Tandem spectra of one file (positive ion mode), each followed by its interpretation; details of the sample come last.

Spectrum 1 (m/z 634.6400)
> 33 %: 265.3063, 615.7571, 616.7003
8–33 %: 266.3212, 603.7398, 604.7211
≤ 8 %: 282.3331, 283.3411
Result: Ion formula probably C42H82NO2+. What was isolated is the M+2 isotope of that ion. RT = 25.4 min

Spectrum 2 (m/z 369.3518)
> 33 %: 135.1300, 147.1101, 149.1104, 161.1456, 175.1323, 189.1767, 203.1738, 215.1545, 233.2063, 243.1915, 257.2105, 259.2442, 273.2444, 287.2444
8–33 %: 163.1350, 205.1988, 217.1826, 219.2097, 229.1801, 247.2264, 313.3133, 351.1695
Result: Composition C27H45+; not identified further. A better scan would help confirm this. RT = 25.4 min

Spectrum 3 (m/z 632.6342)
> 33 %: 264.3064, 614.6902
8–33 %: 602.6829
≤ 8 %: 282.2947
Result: Likely inorganic or metal-containing ion. RT = 25.4 min

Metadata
Acquired on: LTQ Velos ETD
Method: LC-MS/MS lipidomics, positive mode
Run type: pooled QC
Data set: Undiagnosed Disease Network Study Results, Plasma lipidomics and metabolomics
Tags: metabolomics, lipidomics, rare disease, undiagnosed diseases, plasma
